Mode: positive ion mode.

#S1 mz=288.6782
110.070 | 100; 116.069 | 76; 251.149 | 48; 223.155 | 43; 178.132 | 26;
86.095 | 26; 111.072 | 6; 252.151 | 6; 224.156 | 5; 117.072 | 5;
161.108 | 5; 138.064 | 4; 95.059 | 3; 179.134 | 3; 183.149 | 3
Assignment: Fragments with one fitting formula: 86.095 C5H12N+. Eluted at 146 s.

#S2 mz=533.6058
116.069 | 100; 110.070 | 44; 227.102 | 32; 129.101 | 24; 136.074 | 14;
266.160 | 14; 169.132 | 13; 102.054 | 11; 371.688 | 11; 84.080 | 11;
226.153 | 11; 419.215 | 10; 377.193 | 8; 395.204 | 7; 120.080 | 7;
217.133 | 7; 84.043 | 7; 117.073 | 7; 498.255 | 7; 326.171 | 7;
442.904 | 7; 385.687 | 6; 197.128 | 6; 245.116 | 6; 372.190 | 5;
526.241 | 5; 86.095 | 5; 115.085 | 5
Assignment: Fragments with one fitting formula: 116.069 C5H10NO2+, 102.054 C4H8NO2+, 84.080 C5H10N+. Eluted at 147 s.

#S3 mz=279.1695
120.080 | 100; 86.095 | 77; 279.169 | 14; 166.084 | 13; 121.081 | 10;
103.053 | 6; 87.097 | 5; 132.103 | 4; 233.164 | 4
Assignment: Tentatively H-Phe-Leu-OH, CC(C)CC(NC(=O)C(N)Cc1ccccc1)C(=O)O or a related isomer (C15H22N2O3, [M+H]+). Likely class: Carboxylic acids and derivatives. Estimated probability 0.54. Eluted at 147 s.
Peak formulas, by exact mass: m/z 279.169 precursor; m/z 233.164 C14H21N2O+ (CH2O2 lost); m/z 103.053 C8H7+; m/z 86.095 C5H12N+

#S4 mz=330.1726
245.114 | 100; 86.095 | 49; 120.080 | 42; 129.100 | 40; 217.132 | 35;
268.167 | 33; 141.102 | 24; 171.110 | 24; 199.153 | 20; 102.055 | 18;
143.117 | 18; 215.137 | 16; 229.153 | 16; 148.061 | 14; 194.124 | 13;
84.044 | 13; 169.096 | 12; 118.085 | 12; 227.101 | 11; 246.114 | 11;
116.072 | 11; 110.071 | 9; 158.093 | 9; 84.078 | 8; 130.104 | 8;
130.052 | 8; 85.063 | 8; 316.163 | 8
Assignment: Fragments with one fitting formula: 118.085 C5H12NO2+, 102.055 C4H8NO2+, 86.095 C5H12N+. Eluted at 151 s.

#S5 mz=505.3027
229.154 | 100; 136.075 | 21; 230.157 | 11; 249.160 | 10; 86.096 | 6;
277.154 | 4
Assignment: Tentatively CCC(C)C(NC(=O)C1CCCN1C(=O)C(NC(=O)C(N)Cc1ccc(O)cc1)C(C)CC)C(=O)O or a related isomer (C26H40N4O6, [M+H]+). Estimated probability 0.53. Eluted at 155 s.
Peak formulas, by exact mass: m/z 249.160 C14H21N2O2+; m/z 229.154 C11H21N2O3+; m/z 136.075 C8H10NO+; m/z 86.096 C5H12N+
Structure candidates for C26H40N4O6 [M+H]+, most likely first: CCC(C)C(NC(=O)C1CCCN1C(=O)C(NC(=O)C(N)Cc1ccc(O)cc1)C(C)CC)C(=O)O, p=38%; CCC(C)C(NC(=O)C1CCCN1C(=O)C(CC(C)C)NC(=O)C(N)Cc1ccc(O)cc1)C(=O)O (in silico), p=3%; CCC(C)C(NC(=O)C(N)Cc1ccc(O)cc1)C(=O)N1CCCC1C(=O)NC(CC(C)C)C(=O)O (in silico), p=3%; not listed, p=56%

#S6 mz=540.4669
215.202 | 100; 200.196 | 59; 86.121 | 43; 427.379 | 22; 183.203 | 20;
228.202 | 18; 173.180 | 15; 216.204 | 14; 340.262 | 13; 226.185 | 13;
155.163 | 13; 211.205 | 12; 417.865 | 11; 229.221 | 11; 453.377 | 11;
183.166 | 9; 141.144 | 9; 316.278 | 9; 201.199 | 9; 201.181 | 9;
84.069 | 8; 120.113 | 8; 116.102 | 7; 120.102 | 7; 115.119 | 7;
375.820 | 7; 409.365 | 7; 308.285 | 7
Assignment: Fragments with one fitting formula: 120.113 C4H14N3O+, 120.102 C5H14NO2+. Eluted at 158 s.

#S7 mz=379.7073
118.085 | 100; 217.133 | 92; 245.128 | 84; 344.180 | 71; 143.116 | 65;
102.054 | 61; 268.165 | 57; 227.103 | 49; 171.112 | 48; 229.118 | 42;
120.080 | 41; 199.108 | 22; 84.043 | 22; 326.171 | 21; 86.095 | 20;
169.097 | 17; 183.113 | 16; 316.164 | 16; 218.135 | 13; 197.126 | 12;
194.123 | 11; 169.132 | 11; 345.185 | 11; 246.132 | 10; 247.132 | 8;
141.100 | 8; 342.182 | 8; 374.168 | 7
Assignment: Fragments with one fitting formula: 118.085 C5H12NO2+, 102.054 C4H8NO2+, 86.095 C5H12N+. Eluted at 160 s.

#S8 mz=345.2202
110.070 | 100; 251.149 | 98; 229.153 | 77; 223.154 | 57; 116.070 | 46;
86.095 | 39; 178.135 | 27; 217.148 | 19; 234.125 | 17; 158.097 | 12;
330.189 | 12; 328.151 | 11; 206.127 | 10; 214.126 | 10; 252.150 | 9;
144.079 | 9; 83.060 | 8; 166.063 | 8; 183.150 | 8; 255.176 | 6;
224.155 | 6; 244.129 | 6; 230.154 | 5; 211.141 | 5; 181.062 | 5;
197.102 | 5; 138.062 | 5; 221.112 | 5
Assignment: Reads as magnesium adduct ion (MgC13H34N2O5Na+). Estimated probability 0.51. Eluted at 160 s.

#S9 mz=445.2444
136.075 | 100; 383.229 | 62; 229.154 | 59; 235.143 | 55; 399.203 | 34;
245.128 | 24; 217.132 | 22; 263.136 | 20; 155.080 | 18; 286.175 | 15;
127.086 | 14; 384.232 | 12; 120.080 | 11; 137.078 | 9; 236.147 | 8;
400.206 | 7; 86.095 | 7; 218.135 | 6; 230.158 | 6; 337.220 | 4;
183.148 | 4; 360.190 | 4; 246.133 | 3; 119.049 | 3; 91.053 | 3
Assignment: Precursor loses C2H6O to 399.203. Fragments with one fitting formula: 86.095 C5H12N+. Tentative formulas, best first: C23H33N4O5+, score 0.09. Eluted at 166 s.

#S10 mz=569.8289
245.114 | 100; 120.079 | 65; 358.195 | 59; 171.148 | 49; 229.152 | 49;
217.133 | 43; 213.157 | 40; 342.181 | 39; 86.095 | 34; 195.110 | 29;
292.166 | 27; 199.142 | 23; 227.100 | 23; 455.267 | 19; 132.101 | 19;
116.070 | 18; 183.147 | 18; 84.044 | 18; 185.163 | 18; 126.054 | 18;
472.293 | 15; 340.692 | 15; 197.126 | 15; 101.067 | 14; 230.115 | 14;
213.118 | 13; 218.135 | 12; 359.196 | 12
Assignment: Fragments with one fitting formula: 116.070 C5H10NO2+, 84.044 C4H6NO+. Eluted at 171 s.

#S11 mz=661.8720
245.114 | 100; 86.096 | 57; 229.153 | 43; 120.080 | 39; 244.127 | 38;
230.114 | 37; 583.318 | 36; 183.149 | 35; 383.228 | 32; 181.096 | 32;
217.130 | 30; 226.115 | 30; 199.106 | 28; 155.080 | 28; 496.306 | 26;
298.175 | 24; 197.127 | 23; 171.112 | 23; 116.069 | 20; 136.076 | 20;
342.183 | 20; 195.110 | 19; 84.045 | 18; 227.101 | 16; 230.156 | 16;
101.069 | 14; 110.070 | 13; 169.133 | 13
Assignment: Fragments with one fitting formula: 86.096 C5H12N+, 84.045 C4H6NO+. Eluted at 171 s.

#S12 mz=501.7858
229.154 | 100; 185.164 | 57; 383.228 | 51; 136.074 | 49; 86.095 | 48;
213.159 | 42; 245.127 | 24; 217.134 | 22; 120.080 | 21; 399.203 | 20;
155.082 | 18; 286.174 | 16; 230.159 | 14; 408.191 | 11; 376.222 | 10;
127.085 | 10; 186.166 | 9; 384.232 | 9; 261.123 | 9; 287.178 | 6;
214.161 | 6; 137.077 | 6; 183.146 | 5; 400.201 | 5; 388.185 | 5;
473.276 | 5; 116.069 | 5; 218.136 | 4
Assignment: Fragments with one fitting formula: 86.095 C5H12N+. Eluted at 171 s.

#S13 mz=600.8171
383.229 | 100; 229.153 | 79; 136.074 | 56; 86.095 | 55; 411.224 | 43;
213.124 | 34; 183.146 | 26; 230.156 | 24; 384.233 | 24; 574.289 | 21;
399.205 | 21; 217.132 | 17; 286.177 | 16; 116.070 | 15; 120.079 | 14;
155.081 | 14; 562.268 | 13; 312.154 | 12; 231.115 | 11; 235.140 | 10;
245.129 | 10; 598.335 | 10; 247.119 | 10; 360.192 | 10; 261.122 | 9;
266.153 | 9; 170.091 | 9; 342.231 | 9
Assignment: Fragments with one fitting formula: 116.070 C5H10NO2+, 86.095 C5H12N+. Eluted at 181 s.

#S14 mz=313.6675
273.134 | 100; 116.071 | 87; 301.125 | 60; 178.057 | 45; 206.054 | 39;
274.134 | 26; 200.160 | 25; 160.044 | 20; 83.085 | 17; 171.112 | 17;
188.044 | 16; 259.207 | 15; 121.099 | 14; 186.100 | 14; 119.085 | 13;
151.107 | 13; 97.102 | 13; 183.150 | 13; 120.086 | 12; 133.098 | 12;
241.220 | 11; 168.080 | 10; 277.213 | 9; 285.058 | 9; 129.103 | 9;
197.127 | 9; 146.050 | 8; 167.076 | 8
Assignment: Fragments with one fitting formula: 97.102 C7H13+, 83.085 C6H11+. Eluted at 188 s.

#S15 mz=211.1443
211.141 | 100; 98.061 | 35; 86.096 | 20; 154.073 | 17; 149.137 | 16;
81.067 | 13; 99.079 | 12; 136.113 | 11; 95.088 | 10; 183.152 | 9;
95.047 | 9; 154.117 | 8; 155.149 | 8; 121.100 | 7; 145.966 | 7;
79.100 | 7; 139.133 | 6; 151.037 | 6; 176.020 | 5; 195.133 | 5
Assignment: Precursor loses C2H5NO2 to 136.113. Fragments with one fitting formula: 98.061 C5H8NO+, 86.096 C5H12N+. Tentative formulas, best first: C11H19N2O2+, score 0.22. Eluted at 189 s.

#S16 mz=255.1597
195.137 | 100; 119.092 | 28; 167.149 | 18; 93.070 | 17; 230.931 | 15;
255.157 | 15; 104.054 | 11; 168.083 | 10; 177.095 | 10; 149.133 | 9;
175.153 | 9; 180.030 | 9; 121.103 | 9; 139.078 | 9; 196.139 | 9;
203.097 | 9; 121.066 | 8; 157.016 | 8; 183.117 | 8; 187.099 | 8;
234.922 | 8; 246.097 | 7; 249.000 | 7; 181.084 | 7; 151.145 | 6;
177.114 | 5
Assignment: Tentative composition C14H23O4+. Estimated probability 0.59. Eluted at 202 s.
Peak formulas, by exact mass: m/z 255.157 precursor; m/z 195.137 C12H19O2+ (C2H4O2 lost); m/z 183.117 C14H15+ (H8O4 lost); m/z 181.084 C10H13O3+ (C4H10O lost); m/z 149.133 C11H17+; m/z 93.070 C7H9+
Structure candidates for C14H22O4 [M+H]+, most likely first: (6-heptyl-5-oxo-2H-pyran-2-yl) acetate, CCCCCCCC1OC(OC(C)=O)C=CC1=O, p=7%; CC(=O)OC1C(=O)OC2CCC(C(C)(C)C)CC21, p=6%; [(E)-9,12-dioxododec-10-en-2-yl] acetate, CC(=O)OC(C)CCCCCCC(=O)C=CC=O, p=3%; not listed, p=84%

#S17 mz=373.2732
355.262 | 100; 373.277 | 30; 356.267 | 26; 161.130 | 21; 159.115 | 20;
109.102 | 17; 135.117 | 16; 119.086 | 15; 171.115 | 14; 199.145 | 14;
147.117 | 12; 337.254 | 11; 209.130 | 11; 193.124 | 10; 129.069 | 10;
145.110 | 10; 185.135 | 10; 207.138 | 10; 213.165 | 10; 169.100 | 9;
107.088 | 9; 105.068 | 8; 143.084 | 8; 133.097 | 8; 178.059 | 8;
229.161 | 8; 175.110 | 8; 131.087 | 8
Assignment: The ion is C24H37O3+. This scan alone may not settle the call. Estimated probability 0.98. Eluted at 204 s.
Peak formulas, by exact mass: m/z 373.277 precursor; m/z 355.262 C24H35O2+ (H2O lost); m/z 337.254 C24H33O+ (2 H2O lost); m/z 207.138 C13H19O2+; m/z 175.110 C12H15O+; m/z 171.115 C13H15+; m/z 169.100 C13H13+; m/z 147.117 C11H15+; m/z 135.117 C10H15+; m/z 129.069 C10H9+; m/z 105.068 C8H9+

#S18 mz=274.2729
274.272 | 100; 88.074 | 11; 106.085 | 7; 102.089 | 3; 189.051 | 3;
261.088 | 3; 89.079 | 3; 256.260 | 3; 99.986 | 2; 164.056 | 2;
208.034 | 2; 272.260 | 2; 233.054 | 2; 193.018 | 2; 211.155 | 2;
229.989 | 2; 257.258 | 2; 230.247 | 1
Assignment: The ion is C16H36NO2+. Eluted at 205 s.

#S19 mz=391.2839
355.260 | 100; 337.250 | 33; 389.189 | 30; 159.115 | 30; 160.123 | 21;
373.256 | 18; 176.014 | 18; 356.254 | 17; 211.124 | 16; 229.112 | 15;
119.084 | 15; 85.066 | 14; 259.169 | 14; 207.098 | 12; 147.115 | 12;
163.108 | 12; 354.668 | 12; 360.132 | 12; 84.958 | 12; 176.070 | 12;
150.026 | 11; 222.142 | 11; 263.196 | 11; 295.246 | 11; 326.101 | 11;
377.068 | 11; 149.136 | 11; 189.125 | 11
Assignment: The ion is C24H39O4+. Much of the strong signal is not assigned to this ion. Eluted at 205 s.

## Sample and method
Organism listed for the study: Homo sapiens
MS platform: maXis
Preparation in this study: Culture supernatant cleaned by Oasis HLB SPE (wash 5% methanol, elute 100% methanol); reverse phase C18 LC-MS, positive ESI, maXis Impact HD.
Material: culture supernatant
Method: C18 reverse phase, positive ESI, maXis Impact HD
Extract: SPE, 100% methanol elution
Medium: brain heart infusion broth
Strain: Bacteroides dorei CL02T00C15
Setting: anaerobic
Dataset: HMP cultures full set
Accession: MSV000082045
